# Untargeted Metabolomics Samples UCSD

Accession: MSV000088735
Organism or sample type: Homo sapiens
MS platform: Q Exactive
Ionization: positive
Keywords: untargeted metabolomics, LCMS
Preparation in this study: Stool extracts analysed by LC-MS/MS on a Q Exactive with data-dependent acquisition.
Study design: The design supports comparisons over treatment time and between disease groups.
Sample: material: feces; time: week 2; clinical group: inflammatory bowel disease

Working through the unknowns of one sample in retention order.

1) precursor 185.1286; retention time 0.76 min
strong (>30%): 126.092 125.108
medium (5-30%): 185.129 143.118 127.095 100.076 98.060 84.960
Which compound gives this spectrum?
[M+H]+ of C9H16N2O2; best candidate, uncertain: N-[3-(2-oxopyrrolidin-1-yl)propyl]acetamide, CC(=O)NCCCN1CCCC1=O.
Assigned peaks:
  185.129 = C9H17N2O2+ (precursor)
  143.118 = C7H15N2O+ loss of C2H2O
  126.092 = C7H12NO+ loss of C2H5NO
  125.108 = C7H13N2+ loss of C2H4O2
  100.076 = C5H10NO+ loss of C4H7NO
  98.060 = C5H8NO+ loss of C4H9NO
Structure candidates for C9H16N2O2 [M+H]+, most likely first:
  N-[3-(2-oxopyrrolidin-1-yl)propyl]acetamide, CC(=O)NCCCN1CCCC1=O 0.51
  something else 0.49

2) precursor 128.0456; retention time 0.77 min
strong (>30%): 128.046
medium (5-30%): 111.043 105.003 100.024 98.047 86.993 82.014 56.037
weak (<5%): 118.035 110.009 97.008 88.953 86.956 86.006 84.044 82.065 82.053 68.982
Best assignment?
Tentative composition C4H6N3O2+. Possibly formed in the source.

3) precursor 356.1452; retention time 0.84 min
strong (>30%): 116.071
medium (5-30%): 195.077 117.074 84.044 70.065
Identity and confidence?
C15H22N3O7+; most likely C15H21N3O7 as [M+H]+. No structure assigned.
Assigned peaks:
  195.077 = C9H11N2O3+
  116.071 = C5H10NO2+
  84.044 = C4H6NO+
  70.065 = C4H8N+
Structure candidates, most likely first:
  Glu-Glu-Pro, NC(CCC(=O)O)C(=O)NC(CCC(=O)O)C(=O)N1CCCC1C(=O)O as [M+H-H2O]+ 0.18
  O=C(O)CCC(NC(=O)C1CCC(=O)N1)C(=O)N1CCCC1C(=O)O as [M+H]+ (in silico) 0.13
  something else 0.69

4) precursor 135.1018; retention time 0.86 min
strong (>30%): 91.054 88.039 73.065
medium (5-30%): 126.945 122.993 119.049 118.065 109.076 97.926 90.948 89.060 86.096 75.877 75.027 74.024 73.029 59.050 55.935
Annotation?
Losses from the precursor: C2H6O to 89.060. Small ions: 89.060 C4H9O2+, 86.096 C5H12N+, 73.065 C4H9O+, 59.050 C3H7O+. Possible markers: 89.060 (polyethylene glycol unit). No formula scored well. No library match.

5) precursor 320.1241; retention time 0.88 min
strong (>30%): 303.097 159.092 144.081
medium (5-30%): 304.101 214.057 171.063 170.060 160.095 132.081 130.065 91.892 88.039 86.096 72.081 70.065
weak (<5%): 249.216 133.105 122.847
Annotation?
[M+H]+ of C15H17N3O5; probably Tryptophyl-Aspartate, NC(Cc1c[nH]c2ccccc12)C(=O)NC(CC(=O)O)C(=O)O or a near isomer.
Assigned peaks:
  303.097 = C15H15N2O5+ loss of NH3
  170.060 = C11H8NO+
  159.092 = C10H11N2+
  144.081 = C10H10N+
  132.081 = C9H10N+
  130.065 = C9H8N+
  88.039 = C3H6NO2+
  86.096 = C5H12N+
  72.081 = C4H10N+
  70.065 = C4H8N+
Structure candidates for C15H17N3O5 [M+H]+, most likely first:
  Tryptophyl-Aspartate, NC(Cc1c[nH]c2ccccc12)C(=O)NC(CC(=O)O)C(=O)O 0.71
  something else 0.29

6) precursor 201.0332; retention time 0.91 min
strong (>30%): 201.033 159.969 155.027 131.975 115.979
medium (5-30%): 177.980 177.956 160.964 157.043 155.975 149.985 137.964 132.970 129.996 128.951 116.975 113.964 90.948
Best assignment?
Reads as inorganic or metal-containing ion.

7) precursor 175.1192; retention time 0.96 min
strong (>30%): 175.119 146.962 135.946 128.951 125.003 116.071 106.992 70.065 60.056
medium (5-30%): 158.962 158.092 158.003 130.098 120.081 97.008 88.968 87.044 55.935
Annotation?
C6H15N4O2+; most likely C6H14N4O2 as [M+H]+. No structure assigned. Some main peaks are unassigned, so the spectrum may be mixed.

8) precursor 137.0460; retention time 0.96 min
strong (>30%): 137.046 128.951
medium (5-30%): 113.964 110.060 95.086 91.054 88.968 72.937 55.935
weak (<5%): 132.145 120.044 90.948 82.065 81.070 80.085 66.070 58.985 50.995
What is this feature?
Tentative composition C5H5N4O+. The call may need more than this one scan.

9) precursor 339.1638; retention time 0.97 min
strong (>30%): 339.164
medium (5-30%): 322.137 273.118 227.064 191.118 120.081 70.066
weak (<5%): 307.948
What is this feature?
C13H24N4NaO5+; most likely C13H24N4O5 as [M+Na]+. No structure assigned. This scan alone may not settle the call.
Assigned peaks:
  339.164 = C13H24N4NaO5+ (precursor)
  322.137 = C13H21N3NaO5+ loss of NH3
  227.064 = C7H12N2NaO5+
  191.118 = C11H15N2O+
  120.081 = C8H10N+
  70.066 = C4H8N+

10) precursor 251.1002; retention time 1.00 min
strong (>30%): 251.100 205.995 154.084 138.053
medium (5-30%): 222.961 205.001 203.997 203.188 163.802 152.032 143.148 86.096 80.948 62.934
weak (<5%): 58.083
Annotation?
Tentative composition C10H16N2NaO4+.

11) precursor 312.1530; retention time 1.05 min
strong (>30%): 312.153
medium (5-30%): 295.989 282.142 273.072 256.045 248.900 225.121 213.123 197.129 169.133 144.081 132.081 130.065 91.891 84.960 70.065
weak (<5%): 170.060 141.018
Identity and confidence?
Tentative composition C12H23N3NaO5+. Possibly formed in the source.
Assigned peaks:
  312.153 = C12H23N3NaO5+ (precursor)
  282.142 = C11H21N3NaO4+ loss of CH2O
  225.121 = C9H18N2NaO3+ loss of C3H5NO2
  213.123 = C10H17N2O3+ loss of C2H6NNaO2
  197.129 = C10H17N2O2+
  170.060 = C11H8NO+
  169.133 = C9H17N2O+
  144.081 = C10H10N+
  141.018 = C6H5O4+
  132.081 = C9H10N+
  130.065 = C9H8N+
  70.065 = C4H8N+

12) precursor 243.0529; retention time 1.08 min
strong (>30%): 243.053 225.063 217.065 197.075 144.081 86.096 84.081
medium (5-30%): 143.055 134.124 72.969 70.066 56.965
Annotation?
The ion is C11H12KN2O2+. Another ion of the same compound would help confirm this.

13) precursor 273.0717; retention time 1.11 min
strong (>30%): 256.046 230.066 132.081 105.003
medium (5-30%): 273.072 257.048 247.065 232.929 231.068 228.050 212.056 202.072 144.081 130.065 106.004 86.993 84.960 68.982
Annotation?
Losses from the precursor: NH3 to 256.046, HNCO to 230.066. Formula candidates: C10H13N2O7+ (50% of fragment height). The first would be C10H12N2O7 as [M+H]+. If C10H13N2O7+: peaks explained: 256.046 C10H10NO7+, 230.066 C9H12NO6+, 228.050 C9H10NO6+, 212.056 C9H10NO5+, 202.072 C8H12NO5+, 132.081 C9H10N+, 130.065 C9H8N+. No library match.

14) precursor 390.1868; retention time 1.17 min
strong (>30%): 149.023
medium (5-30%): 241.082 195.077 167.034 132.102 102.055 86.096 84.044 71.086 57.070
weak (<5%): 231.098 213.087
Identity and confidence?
[M+H]+ of C16H27N3O8; a weak lead is Glu-Glu-Ile, CCC(C)C(NC(=O)C(CCC(=O)O)NC(=O)C(N)CCC(=O)O)C(=O)O or something close to it. Likely class: Polypeptides.
Assigned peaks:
  241.082 = C10H13N2O5+
  231.098 = C9H15N2O5+
  213.087 = C9H13N2O4+
  195.077 = C9H11N2O3+
  167.034 = C8H7O4+
  149.023 = C8H5O3+
  132.102 = C6H14NO2+
  102.055 = C4H8NO2+
  86.096 = C5H12N+
  84.044 = C4H6NO+
  71.086 = C5H11+
  57.070 = C4H9+
Structure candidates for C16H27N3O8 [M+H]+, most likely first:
  Glu-Glu-Leu, CC(C)CC(NC(=O)C(CCC(=O)O)NC(=O)C(N)CCC(=O)O)C(=O)O 0.30
  Glu-Glu-Ile, CCC(C)C(NC(=O)C(CCC(=O)O)NC(=O)C(N)CCC(=O)O)C(=O)O 0.13
  something else 0.57

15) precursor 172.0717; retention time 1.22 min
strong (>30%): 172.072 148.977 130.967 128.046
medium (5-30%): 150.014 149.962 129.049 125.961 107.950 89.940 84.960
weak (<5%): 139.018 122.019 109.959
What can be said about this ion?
[M+H]+ of C6H9N3O3, probably Metronidazole, Cc1ncc([N+](=O)[O-])n1CCO.
Assigned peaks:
  172.072 = C6H10N3O3+ (precursor)
  128.046 = C4H6N3O2+ loss of C2H4O
Structure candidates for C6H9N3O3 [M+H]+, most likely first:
  Metronidazole, Cc1ncc([N+](=O)[O-])n1CCO 0.77
  something else 0.23
